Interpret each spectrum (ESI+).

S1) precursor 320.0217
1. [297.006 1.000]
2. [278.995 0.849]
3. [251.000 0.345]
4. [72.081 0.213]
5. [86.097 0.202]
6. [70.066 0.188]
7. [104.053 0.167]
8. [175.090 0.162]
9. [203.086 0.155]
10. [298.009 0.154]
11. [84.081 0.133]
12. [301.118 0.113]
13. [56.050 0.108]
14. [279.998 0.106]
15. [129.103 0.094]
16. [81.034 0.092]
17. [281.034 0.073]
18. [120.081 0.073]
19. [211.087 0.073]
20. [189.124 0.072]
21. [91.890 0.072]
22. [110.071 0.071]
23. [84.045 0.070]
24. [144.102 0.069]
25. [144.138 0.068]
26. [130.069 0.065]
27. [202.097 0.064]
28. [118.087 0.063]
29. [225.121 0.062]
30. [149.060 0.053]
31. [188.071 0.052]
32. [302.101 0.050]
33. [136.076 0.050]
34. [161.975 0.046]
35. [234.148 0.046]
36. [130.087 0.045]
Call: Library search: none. Formula: undetermined. Fragments with one fitting formula: 118.087 C5H12NO2+, 110.071 C5H8N3+, 86.097 C5H12N+, 84.081 C5H10N+, 84.045 C4H6NO+, 81.034 C5H5O+, 72.081 C4H10N+, 70.066 C4H8N+, 56.050 C3H6N+. Possible markers: 86.097 (leucine or isoleucine immonium), 70.066 (proline immonium). Retention 102 s.

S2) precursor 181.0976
1. [166.074 1.000] <C8H10N2O2+•>
2. [181.097 0.489] <C9H13N2O2+ precursor>
3. [113.964 0.379]
4. [131.975 0.127]
5. [140.071 0.101] <C7H10NO2+ loss of C2H3N>
6. [167.077 0.101]
7. [141.959 0.086]
8. [165.066 0.086] <C8H9N2O2+ loss of CH4>
9. [168.090 0.081]
10. [136.076 0.076] <C8H10NO+ loss of CH3NO>
11. [159.969 0.072]
12. [121.065 0.060] <C8H9O+ loss of CH4N2O>
13. [164.071 0.053] <C9H10NO2+ loss of NH3>
14. [138.092 0.053] <C8H12NO+ loss of HNCO>
Call: Tentative composition C9H13N2O2+. May be an in-source fragment. Confidence 0.90. Retention 134 s.

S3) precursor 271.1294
1. [86.097 1.000] <C5H12N+>
2. [70.065 0.437] <C4H8N+>
3. [253.155 0.434]
4. [221.092 0.422] <C11H13N2O3+ loss of CH6O2>
5. [84.081 0.342] <C5H10N+>
6. [129.102 0.338] <C6H13N2O+>
7. [159.149 0.335]
8. [114.092 0.286] <C6H12NO+>
9. [72.081 0.281] <C4H10N+>
10. [110.071 0.185]
11. [120.081 0.145] <C8H10N+>
12. [84.045 0.133] <C4H6NO+>
13. [271.130 0.116] <C12H19N2O5+ precursor>
14. [112.112 0.114] <C7H14N+>
15. [156.077 0.112]
16. [193.098 0.110] <C10H13N2O2+ loss of C2H6O3>
17. [81.034 0.102] <C5H5O+>
18. [179.082 0.101] <C9H11N2O2+ loss of C3H8O3>
19. [142.123 0.099] <C8H16NO+>
20. [116.071 0.096] <C5H10NO2+>
21. [114.066 0.089]
22. [143.118 0.087] <C7H15N2O+>
23. [255.098 0.085] <C11H15N2O5+ loss of CH4>
24. [175.087 0.078] <C10H11N2O+ loss of C2H8O4>
25. [69.070 0.076] <C5H9+>
26. [253.118 0.072] <C12H17N2O4+ loss of H2O>
27. [225.160 0.071]
28. [140.082 0.070]
29. [177.102 0.068] <C10H13N2O+ loss of C2H6O4>
30. [157.134 0.066] <C8H17N2O+>
31. [55.055 0.066] <C4H7+>
32. [197.129 0.065] <C10H17N2O2+ loss of C2H2O3>
33. [85.065 0.065] <C5H9O+>
34. [168.090 0.064]
35. [237.076 0.063]
36. [207.113 0.061] <C11H15N2O2+ loss of CH2O2 + H2O>
Call: Tentative composition C12H19N2O5+. Confidence 0.55. Retention 134 s.

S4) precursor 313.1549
1. [313.155 1.000] <C18H21N2O3+ precursor>
2. [166.086 0.349] <C9H12NO2+>
3. [84.081 0.177] <C5H10N+>
4. [86.097 0.173] <C5H12N+>
5. [72.081 0.147] <C4H10N+>
6. [120.081 0.147] <C8H10N+>
7. [267.149 0.133] <C17H19N2O+ loss of CH2O2>
8. [70.065 0.124] <C4H8N+>
9. [121.089 0.122] <C8H11N+•>
10. [136.076 0.116] <C8H10NO+>
11. [129.102 0.088] <C6H13N2O+>
12. [116.071 0.088] <C5H10NO2+>
13. [132.077 0.071]
14. [110.071 0.058]
15. [199.087 0.053] <C12H11N2O+>
16. [251.070 0.047]
17. [269.164 0.044]
18. [84.045 0.039] <C4H6NO+>
19. [148.076 0.038] <C9H10NO+>
20. [217.097 0.037] <C12H13N2O2+ loss of C6H8O>
21. [268.153 0.036]
22. [156.077 0.036]
23. [132.082 0.036] <C9H10N+>
24. [295.060 0.032]
25. [178.087 0.031] <C10H12NO2+>
26. [297.054 0.030]
27. [88.039 0.028] <C3H6NO2+>
28. [215.081 0.028] <C12H11N2O2+ loss of C6H10O>
29. [184.061 0.027]
30. [175.119 0.027]
31. [254.105 0.026]
32. [156.102 0.025] <C8H14NO2+>
33. [174.056 0.025] <C10H8NO2+>
34. [81.034 0.025] <C5H5O+>
35. [167.090 0.024]
36. [121.065 0.023] <C8H9O+>
Call: Tentatively Phe-Phe, NC(Cc1ccccc1)C(=O)NC(Cc1ccccc1)C(=O)O or a related isomer (C18H20N2O3, [M+H]+). Confidence 0.66. Retention 113 s.
Possible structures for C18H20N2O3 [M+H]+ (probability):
- Phe-Phe, NC(Cc1ccccc1)C(=O)NC(Cc1ccccc1)C(=O)O 0.66
- something else 0.34

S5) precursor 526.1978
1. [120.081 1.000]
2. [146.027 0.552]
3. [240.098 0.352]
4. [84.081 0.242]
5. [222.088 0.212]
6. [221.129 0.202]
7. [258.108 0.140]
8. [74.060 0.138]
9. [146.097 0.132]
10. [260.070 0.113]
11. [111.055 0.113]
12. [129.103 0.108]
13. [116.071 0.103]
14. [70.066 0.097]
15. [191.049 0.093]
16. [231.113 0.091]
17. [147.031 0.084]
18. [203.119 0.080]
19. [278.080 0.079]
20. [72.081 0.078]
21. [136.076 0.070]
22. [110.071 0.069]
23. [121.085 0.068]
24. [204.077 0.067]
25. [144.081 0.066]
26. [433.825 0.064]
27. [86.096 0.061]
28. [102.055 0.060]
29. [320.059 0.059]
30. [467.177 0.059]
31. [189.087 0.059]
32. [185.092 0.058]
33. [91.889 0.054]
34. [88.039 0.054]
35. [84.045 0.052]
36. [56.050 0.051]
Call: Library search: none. Formula: undetermined. Fragments with one fitting formula: 146.097 C10H12N+, 144.081 C10H10N+, 136.076 C8H10NO+, 129.103 C6H13N2O+, 120.081 C8H10N+, 116.071 C5H10NO2+, 111.055 C5H7N2O+, 110.071 C5H8N3+, 102.055 C4H8NO2+, 88.039 C3H6NO2+, 86.096 C5H12N+, 84.081 C5H10N+, 84.045 C4H6NO+, 74.060 C3H8NO+, 72.081 C4H10N+, 70.066 C4H8N+, 56.050 C3H6N+. Possible markers: 120.081 (phenylalanine immonium), 84.081 (lysine or pipecolate immonium). Retention 110 s.

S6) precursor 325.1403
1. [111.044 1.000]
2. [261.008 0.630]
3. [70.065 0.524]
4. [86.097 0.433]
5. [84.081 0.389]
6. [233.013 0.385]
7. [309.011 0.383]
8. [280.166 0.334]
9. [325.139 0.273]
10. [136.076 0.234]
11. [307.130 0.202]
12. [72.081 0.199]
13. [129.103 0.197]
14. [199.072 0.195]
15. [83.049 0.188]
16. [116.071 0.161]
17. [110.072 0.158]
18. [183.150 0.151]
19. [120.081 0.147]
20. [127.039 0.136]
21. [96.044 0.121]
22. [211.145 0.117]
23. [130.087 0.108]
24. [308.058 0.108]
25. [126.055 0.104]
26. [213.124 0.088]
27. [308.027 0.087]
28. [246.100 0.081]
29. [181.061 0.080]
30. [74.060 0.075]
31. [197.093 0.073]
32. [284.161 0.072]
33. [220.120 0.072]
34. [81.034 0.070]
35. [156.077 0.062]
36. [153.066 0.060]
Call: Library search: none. Formula: undetermined. Precursor loses H2O to 307.130. Fragments with one fitting formula: 156.077 C6H10N3O2+, 153.066 C7H9N2O2+, 136.076 C8H10NO+, 130.087 C6H12NO2+, 129.103 C6H13N2O+, 127.039 C6H7O3+, 126.055 C6H8NO2+, 120.081 C8H10N+, 116.071 C5H10NO2+, 111.044 C6H7O2+, 110.072 C5H8N3+, 96.044 C5H6NO+, 86.097 C5H12N+, 84.081 C5H10N+, 83.049 C5H7O+, 81.034 C5H5O+, 74.060 C3H8NO+, 72.081 C4H10N+, 70.065 C4H8N+. Possible markers: 136.076 (tyrosine immonium), 110.072 (histidine immonium), 86.097 (leucine or isoleucine immonium). Retention 114 s.

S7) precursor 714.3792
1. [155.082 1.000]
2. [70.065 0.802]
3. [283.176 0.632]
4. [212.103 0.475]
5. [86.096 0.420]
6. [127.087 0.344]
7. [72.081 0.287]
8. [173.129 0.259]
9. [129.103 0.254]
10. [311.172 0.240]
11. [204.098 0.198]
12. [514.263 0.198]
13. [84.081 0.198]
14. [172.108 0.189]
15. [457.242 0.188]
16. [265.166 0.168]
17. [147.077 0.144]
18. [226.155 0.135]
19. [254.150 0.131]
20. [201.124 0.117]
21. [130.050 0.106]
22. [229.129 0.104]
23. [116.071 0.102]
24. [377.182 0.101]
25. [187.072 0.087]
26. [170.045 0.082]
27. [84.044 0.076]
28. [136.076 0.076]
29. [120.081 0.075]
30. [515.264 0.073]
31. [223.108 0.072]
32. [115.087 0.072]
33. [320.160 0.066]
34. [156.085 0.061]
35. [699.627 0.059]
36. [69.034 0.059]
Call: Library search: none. Formula: undetermined. Fragments with one fitting formula: 173.129 C8H17N2O2+, 172.108 C7H14N3O2+, 155.082 C7H11N2O2+, 147.077 C5H11N2O3+, 136.076 C8H10NO+, 130.050 C5H8NO3+, 129.103 C6H13N2O+, 127.087 C6H11N2O+, 120.081 C8H10N+, 116.071 C5H10NO2+, 115.087 C5H11N2O+, 86.096 C5H12N+, 84.081 C5H10N+, 84.044 C4H6NO+, 72.081 C4H10N+, 70.065 C4H8N+, 69.034 C4H5O+. Possible markers: 86.096 (leucine or isoleucine immonium), 84.081 (lysine or pipecolate immonium), 70.065 (proline immonium). Retention 135 s.

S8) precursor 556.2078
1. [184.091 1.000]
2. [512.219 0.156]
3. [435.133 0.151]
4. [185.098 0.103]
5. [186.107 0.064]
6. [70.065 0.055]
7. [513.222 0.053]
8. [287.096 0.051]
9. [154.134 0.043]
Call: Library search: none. Formula: undetermined. Precursor loses CO2 to 512.219. Fragments with one fitting formula: 70.065 C4H8N+. Retention 122 s.

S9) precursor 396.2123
1. [187.145 1.000] <C9H19N2O2+>
2. [86.097 0.403] <C5H12N+>
3. [215.139 0.215] <C10H19N2O3+>
4. [101.071 0.152] <C4H9N2O+>
5. [70.065 0.123] <C4H8N+>
6. [188.148 0.109]
7. [84.081 0.108] <C5H10N+>
8. [136.076 0.084] <C8H10NO+>
9. [74.060 0.083] <C3H8NO+>
10. [120.081 0.080] <C8H10N+>
11. [182.082 0.079] <C9H12NO3+>
12. [72.081 0.076] <C4H10N+>
13. [129.103 0.071] <C6H13N2O+>
14. [143.118 0.065] <C7H15N2O+>
15. [84.045 0.047] <C4H6NO+>
16. [116.071 0.040] <C5H10NO2+>
17. [142.123 0.040] <C8H16NO+>
Call: Ion C19H30N3O6+, likely [M+H]+ of C19H29N3O6; structure open. Likely class: Polypeptides. Confidence 1.00. Retention 132 s.
Possible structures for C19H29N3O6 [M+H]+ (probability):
- Thr-Leu-Tyr, CC(C)CC(NC(=O)C(N)C(C)O)C(=O)NC(Cc1ccc(O)cc1)C(=O)O 0.27
- Thr-Ile-Tyr, CCC(C)C(NC(=O)C(N)C(C)O)C(=O)NC(Cc1ccc(O)cc1)C(=O)O 0.11
- something else 0.62

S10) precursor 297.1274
1. [104.053 1.000] <C4H10NS+>
2. [136.076 0.523] <C8H10NO+>
3. [56.050 0.398] <C3H6N+>
4. [137.079 0.383]
5. [120.081 0.298] <C8H10N+>
6. [86.097 0.282] <C5H12N+>
7. [84.081 0.222] <C5H10N+>
8. [166.086 0.210] <C9H12NO2+>
9. [70.065 0.198] <C4H8N+>
10. [72.081 0.174] <C4H10N+>
11. [110.071 0.144]
12. [129.102 0.122] <C6H13N2O+>
13. [297.128 0.096] <C14H21N2O3S+ precursor>
14. [263.092 0.094]
15. [116.071 0.094] <C5H10NO2+>
16. [211.119 0.087]
17. [61.011 0.084] <C2H5S+>
18. [130.066 0.073] <C9H8N+>
19. [280.119 0.070]
20. [203.071 0.068] <C12H11O3+ loss of C2H10N2S>
21. [156.077 0.062]
22. [252.207 0.061]
23. [165.055 0.060] <C9H9O3+>
24. [74.060 0.057] <C3H8NO+>
25. [105.057 0.054]
26. [87.044 0.053] <C4H7O2+>
27. [245.081 0.052]
28. [121.085 0.051]
29. [182.082 0.051] <C9H12NO3+>
30. [81.034 0.049] <C5H5O+>
31. [154.087 0.049] <C8H12NO2+>
32. [107.049 0.048] <C7H7O+>
33. [219.066 0.048]
34. [279.087 0.048]
35. [71.050 0.047] <C4H7O+>
36. [130.087 0.047] <C6H12NO2+>
Call: Likely H-Met-Phe-OH, CSCCC(N)C(=O)NC(Cc1ccccc1)C(=O)O or a close isomer (C14H20N2O3S, [M+H]+). Likely class: Carboxylic acids and derivatives. Confidence 0.73. Retention 144 s.
Possible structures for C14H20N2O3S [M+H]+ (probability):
- H-Met-Phe-OH, CSCCC(N)C(=O)NC(Cc1ccccc1)C(=O)O 0.73
- something else 0.27

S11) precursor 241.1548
1. [70.065 1.000] <C4H8N+>
2. [241.155 0.271] <C12H21N2O3+ precursor>
3. [129.102 0.249] <C6H13N2O+>
4. [224.139 0.179]
5. [84.081 0.122] <C5H10N+>
6. [86.097 0.117] <C5H12N+>
7. [179.071 0.075]
8. [207.066 0.054]
9. [134.096 0.047] <C9H12N+>
10. [178.098 0.046]
11. [197.129 0.042] <C10H17N2O2+ loss of C2H4O>
12. [71.069 0.041]
Call: Ion C12H21N2O3+, likely [M+H]+ of C12H20N2O3; structure open. Confidence 0.71. Retention 114 s.
Possible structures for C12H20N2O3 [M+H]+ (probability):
- O=C(NC1(C(=O)O)CCCCC1)C1CCCN1 0.15
- 6-amino-2-[[(2E,4E)-hexa-2,4-dienoyl]amino]hexanoic acid, CC=CC=CC(=O)NC(CCCCN)C(=O)O 0.14
- something else 0.71

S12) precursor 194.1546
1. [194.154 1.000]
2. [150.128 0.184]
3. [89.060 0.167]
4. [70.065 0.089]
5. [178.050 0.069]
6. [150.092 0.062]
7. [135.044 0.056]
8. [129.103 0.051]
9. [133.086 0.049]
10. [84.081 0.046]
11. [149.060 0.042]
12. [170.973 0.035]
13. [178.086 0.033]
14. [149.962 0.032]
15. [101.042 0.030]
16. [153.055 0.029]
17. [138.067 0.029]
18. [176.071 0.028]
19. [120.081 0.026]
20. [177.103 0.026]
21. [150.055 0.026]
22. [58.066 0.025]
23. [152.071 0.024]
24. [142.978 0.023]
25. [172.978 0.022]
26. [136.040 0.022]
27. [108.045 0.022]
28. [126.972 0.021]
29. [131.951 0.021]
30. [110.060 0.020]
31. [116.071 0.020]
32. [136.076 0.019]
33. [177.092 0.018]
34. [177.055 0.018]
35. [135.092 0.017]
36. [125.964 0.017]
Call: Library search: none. Formula: undetermined. Fragments with one fitting formula: 150.128 C10H16N+, 150.092 C9H12NO+, 136.076 C8H10NO+, 135.092 C8H11N2+, 120.081 C8H10N+, 110.060 C6H8NO+, 108.045 C6H6NO+, 84.081 C5H10N+, 70.065 C4H8N+, 58.066 C3H8N+. Possible markers: 84.081 (lysine or pipecolate immonium), 70.065 (proline immonium). Retention 118 s.

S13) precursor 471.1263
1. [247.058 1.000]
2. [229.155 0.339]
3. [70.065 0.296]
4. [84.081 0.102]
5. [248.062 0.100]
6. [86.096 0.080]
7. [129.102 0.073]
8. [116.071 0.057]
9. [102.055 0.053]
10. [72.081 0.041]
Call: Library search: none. Formula: undetermined. Fragments with one fitting formula: 129.102 C6H13N2O+, 116.071 C5H10NO2+, 102.055 C4H8NO2+, 86.096 C5H12N+, 84.081 C5H10N+, 70.065 C4H8N+. Possible markers: 70.065 (proline immonium). Retention 106 s.

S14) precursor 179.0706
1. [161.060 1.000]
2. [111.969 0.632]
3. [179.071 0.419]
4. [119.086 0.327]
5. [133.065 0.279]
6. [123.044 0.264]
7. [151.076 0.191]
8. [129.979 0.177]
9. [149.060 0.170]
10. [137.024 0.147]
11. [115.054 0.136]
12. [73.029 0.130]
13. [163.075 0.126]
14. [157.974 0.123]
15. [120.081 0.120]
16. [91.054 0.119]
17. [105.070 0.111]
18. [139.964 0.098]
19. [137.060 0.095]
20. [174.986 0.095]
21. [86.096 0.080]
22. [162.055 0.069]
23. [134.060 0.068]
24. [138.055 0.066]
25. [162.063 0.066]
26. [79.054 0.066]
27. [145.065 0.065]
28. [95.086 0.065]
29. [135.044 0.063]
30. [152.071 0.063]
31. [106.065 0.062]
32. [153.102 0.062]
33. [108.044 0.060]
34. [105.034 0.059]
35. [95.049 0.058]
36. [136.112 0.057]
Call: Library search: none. Formula: undetermined. Precursor loses H2O to 161.060, CO to 151.076, CH2O to 149.060, CH2O2 to 133.065. Fragments with one fitting formula: 138.055 C7H8NO2+, 137.060 C8H9O2+, 123.044 C7H7O2+, 119.086 C9H11+, 115.054 C9H7+, 108.044 C6H6NO+, 106.065 C7H8N+, 105.070 C8H9+, 95.049 C6H7O+, 91.054 C7H7+, 79.054 C6H7+, 73.029 C3H5O2+. Retention 109 s.

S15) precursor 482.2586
1. [86.097 1.000] <C5H12N+>
2. [70.065 0.856] <C4H8N+>
3. [84.081 0.769] <C5H10N+>
4. [482.259 0.698] <C20H37N5NaO7+ precursor>
5. [72.081 0.554] <C4H10N+>
6. [129.103 0.546] <C6H13N2O+>
7. [136.076 0.494] <C8H10NO+>
8. [116.071 0.386] <C5H10NO2+>
9. [411.221 0.386] <C17H32N4NaO6+ loss of C3H5NO>
10. [120.081 0.282] <C8H10N+>
11. [84.044 0.265] <C4H6NO+>
12. [110.071 0.223] <C5H8N3+>
13. [130.087 0.174] <C6H12NO2+>
14. [102.055 0.162] <C4H8NO2+>
15. [213.124 0.129] <C10H17N2O3+>
16. [340.183 0.129] <C11H26N5O7+>
17. [156.077 0.125] <C6H10N3O2+>
18. [163.039 0.121] <C9H7O3+>
19. [60.045 0.118] <C2H6NO+>
20. [201.124 0.108] <C9H17N2O3+>
21. [74.060 0.102] <C3H8NO+>
22. [101.071 0.101] <C4H9N2O+>
23. [130.050 0.096] <C5H8NO3+>
24. [173.129 0.093] <C8H17N2O2+>
25. [221.129 0.089] <C12H17N2O2+>
26. [157.134 0.085] <C8H17N2O+>
27. [187.108 0.084] <C8H15N2O3+>
28. [294.179 0.083]
29. [56.050 0.080] <C3H6N+>
30. [412.225 0.076]
31. [128.071 0.073] <C6H10NO2+>
32. [182.081 0.072] <C9H12NO3+>
33. [88.040 0.070] <C3H6NO2+>
34. [159.092 0.070] <C10H11N2+>
35. [155.082 0.067] <C7H11N2O2+>
36. [189.087 0.063] <C7H13N2O4+>
Call: Ion C20H37N5NaO7+, likely [M+Na]+ of C20H37N5O7; structure open. Another ion of the same compound would help confirm this. Confidence 0.88. Retention 130 s.

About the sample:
Species: Homo sapiens
Acquired on: Q Exactive
Preparation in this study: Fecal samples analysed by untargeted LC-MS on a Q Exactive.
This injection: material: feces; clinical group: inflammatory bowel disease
Study: IBD Stool Samples Metabolomics
